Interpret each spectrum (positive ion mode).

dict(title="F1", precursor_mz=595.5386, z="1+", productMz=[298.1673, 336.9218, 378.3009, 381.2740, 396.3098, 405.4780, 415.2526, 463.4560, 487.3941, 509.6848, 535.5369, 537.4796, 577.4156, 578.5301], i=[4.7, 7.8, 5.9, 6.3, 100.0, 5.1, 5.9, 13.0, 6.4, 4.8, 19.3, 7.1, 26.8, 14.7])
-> Tentative formulas, best first: C36H71N2O4+ (26% of fragment height). RT 791 s.

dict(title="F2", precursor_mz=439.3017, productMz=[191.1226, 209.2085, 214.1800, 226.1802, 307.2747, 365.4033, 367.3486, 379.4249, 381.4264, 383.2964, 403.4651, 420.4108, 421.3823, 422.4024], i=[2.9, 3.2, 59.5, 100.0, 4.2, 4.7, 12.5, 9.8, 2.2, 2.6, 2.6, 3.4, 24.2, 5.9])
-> Tentatively Inogatran, NC(N)=NCCCNC(=O)C1CCCCN1C(=O)C(CC1CCCCC1)NCC(=O)O or a related isomer (C21H38N6O4, [M+H]+). Confidence 0.58. RT 905 s.
Annotated peaks: 214.1800 C12H24NO2+; 226.1802 C13H24NO2+; 307.2747 C19H35N2O+
Possible structures for C21H38N6O4 [M+H]+ (probability): 0.58 Inogatran, NC(N)=NCCCNC(=O)C1CCCCN1C(=O)C(CC1CCCCC1)NCC(=O)O; 0.42 not listed

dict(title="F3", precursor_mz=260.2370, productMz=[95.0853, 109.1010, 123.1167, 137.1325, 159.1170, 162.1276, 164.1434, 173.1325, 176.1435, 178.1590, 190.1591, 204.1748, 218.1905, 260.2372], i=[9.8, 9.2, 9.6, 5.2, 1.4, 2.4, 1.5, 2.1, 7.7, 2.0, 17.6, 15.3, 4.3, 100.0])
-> Tentatively octadeca-9,12,15-trienenitrile, CCC=CCC=CCC=CCCCCCCCC#N or a related isomer (C18H29N, [M+H]+). Confidence 0.53. RT 906 s.
Annotated peaks: 95.0853 C7H11+; 109.1010 C8H13+; 123.1167 C9H15+; 137.1325 C10H17+; 159.1170 C12H15+; 162.1276 C11H16N+ (C7H14 lost); 164.1434 C11H18N+ (C7H12 lost); 173.1325 C13H17+ (C5H13N lost); 176.1435 C12H18N+ (C6H12 lost); 178.1590 C12H20N+ (C6H10 lost); 190.1591 C13H20N+ (C5H10 lost); 204.1748 C14H22N+ (C4H8 lost); 218.1905 C15H24N+ (C3H6 lost); 260.2372 C18H30N+ precursor
Possible structures for C18H29N [M+H]+ (probability): 0.53 octadeca-9,12,15-trienenitrile, CCC=CCC=CCC=CCCCCCCCC#N; 0.47 not listed

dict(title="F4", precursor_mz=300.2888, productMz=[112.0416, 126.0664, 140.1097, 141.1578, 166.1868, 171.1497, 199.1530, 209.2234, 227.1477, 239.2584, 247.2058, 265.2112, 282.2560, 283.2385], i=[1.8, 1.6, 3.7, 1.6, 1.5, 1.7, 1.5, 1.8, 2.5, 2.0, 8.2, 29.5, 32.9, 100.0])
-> Ion formula C18H38NO2+; adduct and structure open. Some main peaks are unassigned, so the spectrum may be mixed. RT 917 s.

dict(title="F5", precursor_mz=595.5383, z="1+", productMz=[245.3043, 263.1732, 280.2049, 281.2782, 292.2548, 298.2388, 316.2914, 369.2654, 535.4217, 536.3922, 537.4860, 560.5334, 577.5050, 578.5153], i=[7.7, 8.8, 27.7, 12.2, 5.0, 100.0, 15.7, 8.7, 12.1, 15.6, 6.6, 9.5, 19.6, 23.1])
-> Tentative composition C36H71N2O4+. Confidence 0.83. RT 982 s.
Annotated peaks: 280.2049 C20H26N+; 298.2388 C17H32NO3+; 537.4860 C34H65O4+ (C2H6N2 lost); 577.5050 C36H67NO4+•; 578.5153 C36H68NO4+ (NH3 lost)

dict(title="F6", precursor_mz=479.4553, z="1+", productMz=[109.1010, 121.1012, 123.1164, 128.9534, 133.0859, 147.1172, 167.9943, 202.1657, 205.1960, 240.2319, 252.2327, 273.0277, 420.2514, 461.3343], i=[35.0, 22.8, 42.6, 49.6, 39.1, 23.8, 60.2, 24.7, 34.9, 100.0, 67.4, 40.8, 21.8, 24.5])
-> The ion at 240.2319 would be the monomer if this is a proton-bound dimer. Fragments with one fitting formula: 147.1172 C11H15+, 133.0859 C6H13O3+, 123.1164 C9H15+, 121.1012 C9H13+, 109.1010 C8H13+. RT 1050 s.

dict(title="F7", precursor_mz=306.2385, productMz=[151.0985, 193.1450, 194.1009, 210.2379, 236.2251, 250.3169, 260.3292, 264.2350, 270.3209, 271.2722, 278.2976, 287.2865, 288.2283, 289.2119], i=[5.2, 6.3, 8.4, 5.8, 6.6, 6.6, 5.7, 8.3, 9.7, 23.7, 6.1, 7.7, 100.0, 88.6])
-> Tentative formulas, best first: C14H32N3O4+ (39% of fragment height). Mass differences fit H2O to 288.2283. RT 1100 s.

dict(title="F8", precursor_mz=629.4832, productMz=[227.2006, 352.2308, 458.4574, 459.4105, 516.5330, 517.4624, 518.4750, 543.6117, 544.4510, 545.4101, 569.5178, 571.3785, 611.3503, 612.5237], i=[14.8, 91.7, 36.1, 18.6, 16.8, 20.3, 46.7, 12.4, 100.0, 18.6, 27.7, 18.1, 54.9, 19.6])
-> Tentative composition C36H66N2NaO5+. Another ion of the same compound would help confirm this. RT 1109 s.

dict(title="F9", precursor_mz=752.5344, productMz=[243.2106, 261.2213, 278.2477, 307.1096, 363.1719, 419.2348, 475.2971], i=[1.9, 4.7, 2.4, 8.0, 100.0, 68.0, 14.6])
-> Tentative formulas, best first: C46H75NO5P+ (100% of fragment height). RT 1157 s.

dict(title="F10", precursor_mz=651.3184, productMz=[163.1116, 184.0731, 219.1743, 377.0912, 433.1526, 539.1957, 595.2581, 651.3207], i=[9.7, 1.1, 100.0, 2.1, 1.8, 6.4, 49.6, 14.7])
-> Tentative formulas, best first: C30H51O15+ (95% of fragment height). Top candidate: [M+H]+ of C30H50O15. If C30H51O15+: fragment formulas: 595.2581 C26H43O15+, 539.1957 C22H35O15+, 219.1743 C15H23O+, 163.1116 C11H15O+. Mass differences fit C4H8 to 595.2581. RT 1214 s.

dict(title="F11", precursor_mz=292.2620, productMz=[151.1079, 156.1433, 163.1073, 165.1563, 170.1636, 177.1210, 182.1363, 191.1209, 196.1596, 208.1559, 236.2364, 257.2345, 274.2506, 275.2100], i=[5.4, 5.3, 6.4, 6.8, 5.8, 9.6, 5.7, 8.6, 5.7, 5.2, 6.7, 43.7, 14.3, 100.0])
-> Tentative composition C19H34NO+. Some main peaks are unassigned, so the spectrum may be mixed. RT 1249 s.

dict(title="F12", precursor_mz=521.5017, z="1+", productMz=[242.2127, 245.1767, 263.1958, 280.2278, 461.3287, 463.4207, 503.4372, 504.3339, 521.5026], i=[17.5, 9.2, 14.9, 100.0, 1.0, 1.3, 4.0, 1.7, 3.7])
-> Tentative formulas, best first: C33H65N2O2+ (65% of fragment height). Top candidate: [M+H]+ of C33H64N2O2. If C33H65N2O2+: assigned ions: 280.2278 C17H30NO2+, 242.2127 C14H28NO2+. RT 1259 s.

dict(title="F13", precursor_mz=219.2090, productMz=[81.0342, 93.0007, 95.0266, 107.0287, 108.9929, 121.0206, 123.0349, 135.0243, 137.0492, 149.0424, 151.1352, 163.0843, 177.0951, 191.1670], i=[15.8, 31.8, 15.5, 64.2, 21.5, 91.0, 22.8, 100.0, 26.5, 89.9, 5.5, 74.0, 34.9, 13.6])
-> Ion formula C16H27+; adduct and structure open. This scan alone may not settle the call. Some main peaks are unassigned, so the spectrum may be mixed. RT 1292 s.

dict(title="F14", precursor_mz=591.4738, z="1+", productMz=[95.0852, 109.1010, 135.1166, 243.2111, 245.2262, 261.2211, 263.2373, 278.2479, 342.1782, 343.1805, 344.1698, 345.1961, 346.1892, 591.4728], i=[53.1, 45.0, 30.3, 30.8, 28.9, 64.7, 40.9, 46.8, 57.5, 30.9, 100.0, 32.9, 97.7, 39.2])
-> Fragments with one fitting formula: 135.1166 C10H15+, 109.1010 C8H13+, 95.0852 C7H11+. RT 1293 s.

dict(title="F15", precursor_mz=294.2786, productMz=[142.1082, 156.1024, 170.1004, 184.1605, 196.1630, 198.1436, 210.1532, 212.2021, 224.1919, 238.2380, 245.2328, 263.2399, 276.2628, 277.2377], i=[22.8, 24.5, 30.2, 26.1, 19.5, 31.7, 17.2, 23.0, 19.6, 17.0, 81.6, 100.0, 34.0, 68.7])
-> No confident match or formula. RT 1335 s.

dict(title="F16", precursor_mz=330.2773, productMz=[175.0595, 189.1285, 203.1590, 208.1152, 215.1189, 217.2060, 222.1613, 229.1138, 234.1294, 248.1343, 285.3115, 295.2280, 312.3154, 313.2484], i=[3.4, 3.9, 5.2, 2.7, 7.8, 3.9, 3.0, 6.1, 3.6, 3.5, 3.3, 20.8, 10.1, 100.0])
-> Tentative composition C22H36NO+. RT 1415 s.

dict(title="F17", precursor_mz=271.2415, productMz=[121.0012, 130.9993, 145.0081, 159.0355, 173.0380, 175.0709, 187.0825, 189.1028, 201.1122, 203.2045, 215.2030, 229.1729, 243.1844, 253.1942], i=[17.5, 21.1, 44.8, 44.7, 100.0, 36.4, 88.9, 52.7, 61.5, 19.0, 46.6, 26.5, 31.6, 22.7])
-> Unassigned. RT 1425 s.

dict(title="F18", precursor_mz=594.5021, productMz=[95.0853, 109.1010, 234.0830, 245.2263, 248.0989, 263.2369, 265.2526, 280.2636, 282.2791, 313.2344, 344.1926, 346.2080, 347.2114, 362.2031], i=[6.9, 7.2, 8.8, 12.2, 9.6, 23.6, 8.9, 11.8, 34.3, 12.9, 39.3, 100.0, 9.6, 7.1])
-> Fragments with one fitting formula: 109.1010 C8H13+, 95.0853 C7H11+. RT 1465 s.

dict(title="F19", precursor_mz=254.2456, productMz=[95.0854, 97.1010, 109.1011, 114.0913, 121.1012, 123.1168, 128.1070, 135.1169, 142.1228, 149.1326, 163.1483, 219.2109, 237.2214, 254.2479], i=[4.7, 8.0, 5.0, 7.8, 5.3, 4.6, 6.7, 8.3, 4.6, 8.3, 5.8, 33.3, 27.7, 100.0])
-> A weak lead: FA 16:1 amide, C16H31NO, [M+H]+. Confidence 0.66. RT 1480 s.
Annotated peaks: 95.0854 C7H11+; 97.1010 C7H13+; 109.1011 C8H13+; 114.0913 C6H12NO+; 121.1012 C9H13+; 123.1168 C9H15+; 128.1070 C7H14NO+; 135.1169 C10H15+; 142.1228 C8H16NO+; 219.2109 C16H27+ (H2O + NH3 lost); 237.2214 C16H29O+ (NH3 lost); 254.2479 C16H32NO+ precursor

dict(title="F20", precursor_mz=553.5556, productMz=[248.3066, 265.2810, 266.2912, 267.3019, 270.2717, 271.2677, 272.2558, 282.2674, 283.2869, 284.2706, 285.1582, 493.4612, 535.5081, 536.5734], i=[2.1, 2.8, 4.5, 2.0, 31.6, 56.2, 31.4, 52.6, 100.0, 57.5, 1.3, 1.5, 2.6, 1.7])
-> Tentative composition C35H71N2O2+. What was isolated is the M+2 isotope of that ion. Confidence 0.66. RT 1497 s.

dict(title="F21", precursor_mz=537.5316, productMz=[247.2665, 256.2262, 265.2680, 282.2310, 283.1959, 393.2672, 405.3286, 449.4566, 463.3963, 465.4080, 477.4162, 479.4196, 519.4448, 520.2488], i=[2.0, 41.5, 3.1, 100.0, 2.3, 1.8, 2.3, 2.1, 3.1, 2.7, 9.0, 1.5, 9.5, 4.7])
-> Tentative formulas, best first: C34H69N2O2+ (36% of fragment height). RT 1546 s.

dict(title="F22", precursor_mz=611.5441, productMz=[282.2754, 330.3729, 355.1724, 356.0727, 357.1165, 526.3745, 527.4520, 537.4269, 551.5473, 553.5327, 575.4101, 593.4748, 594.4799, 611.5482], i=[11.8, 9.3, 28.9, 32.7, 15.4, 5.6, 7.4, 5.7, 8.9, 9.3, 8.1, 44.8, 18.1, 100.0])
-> Tentative composition C38H72N2NaO2+. Another ion of the same compound would help confirm this. Some main peaks are unassigned, so the spectrum may be mixed. RT 1551 s.

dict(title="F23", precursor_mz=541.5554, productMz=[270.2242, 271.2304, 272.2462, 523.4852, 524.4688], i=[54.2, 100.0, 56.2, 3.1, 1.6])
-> Tentative composition C34H71N2O2+. What was isolated is the M+2 isotope of that ion. RT 1578 s.

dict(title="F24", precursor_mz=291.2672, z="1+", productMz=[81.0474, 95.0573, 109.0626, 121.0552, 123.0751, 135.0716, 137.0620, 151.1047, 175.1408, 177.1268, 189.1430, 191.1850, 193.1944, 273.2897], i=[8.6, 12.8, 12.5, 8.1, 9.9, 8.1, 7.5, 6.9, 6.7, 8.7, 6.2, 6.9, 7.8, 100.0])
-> Tentative composition C20H35O+. Some main peaks are unassigned, so the spectrum may be mixed. RT 1604 s.

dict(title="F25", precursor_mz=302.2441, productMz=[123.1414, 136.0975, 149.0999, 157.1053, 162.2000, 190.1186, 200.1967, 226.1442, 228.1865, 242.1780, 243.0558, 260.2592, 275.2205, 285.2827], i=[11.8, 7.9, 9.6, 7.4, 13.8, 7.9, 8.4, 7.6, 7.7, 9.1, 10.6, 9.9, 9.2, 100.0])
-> Ion formula C18H33NNaO+; adduct and structure open. Another ion of the same compound would help confirm this. Some main peaks are unassigned, so the spectrum may be mixed. RT 1623 s.

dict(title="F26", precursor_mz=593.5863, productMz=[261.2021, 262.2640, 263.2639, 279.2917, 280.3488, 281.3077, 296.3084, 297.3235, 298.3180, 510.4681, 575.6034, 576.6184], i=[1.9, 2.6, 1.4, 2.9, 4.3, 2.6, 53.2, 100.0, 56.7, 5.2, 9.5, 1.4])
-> Tentative composition C38H75N2O2+. What was isolated is the M+2 isotope of that ion. RT 1629 s.

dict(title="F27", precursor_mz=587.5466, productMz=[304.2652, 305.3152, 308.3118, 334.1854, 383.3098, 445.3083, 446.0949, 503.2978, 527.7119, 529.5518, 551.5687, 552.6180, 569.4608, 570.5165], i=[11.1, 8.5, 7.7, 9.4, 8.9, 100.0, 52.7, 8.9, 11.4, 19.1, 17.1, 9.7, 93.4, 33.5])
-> Ion formula C36H72N2NaO2+; adduct and structure open. Another ion of the same compound would help confirm this. Some main peaks are unassigned, so the spectrum may be mixed. RT 1740 s.

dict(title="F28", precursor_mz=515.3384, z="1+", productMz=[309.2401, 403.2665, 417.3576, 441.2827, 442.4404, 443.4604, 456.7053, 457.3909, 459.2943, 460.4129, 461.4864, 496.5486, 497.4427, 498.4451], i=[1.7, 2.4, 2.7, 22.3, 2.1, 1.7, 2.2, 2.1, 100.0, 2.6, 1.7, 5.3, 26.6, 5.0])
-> Tentative formulas, best first: C28H51O6S+ (41% of fragment height). RT 1789 s.

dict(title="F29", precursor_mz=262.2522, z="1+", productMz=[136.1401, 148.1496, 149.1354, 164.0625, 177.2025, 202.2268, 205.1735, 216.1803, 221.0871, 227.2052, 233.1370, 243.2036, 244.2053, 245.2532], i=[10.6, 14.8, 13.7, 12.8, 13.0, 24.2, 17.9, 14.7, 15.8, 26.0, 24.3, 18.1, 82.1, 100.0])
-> Tentative composition C18H32N+. Another ion of the same compound would help confirm this. Some main peaks are unassigned, so the spectrum may be mixed. RT 1841 s.

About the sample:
Source: Homo sapiens
Mass spectrometer: LTQ Orbitrap Velos
Study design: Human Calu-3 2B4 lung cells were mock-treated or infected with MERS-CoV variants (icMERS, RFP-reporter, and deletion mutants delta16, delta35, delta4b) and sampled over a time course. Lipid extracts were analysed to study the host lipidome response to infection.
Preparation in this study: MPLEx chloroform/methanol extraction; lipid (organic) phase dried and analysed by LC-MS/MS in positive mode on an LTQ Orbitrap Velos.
Run details: treatment: MERS-CoV expressing RFP infection; method: lipidomics, positive mode; time: 18 hours; material: Calu-3 2B4 cells
Title: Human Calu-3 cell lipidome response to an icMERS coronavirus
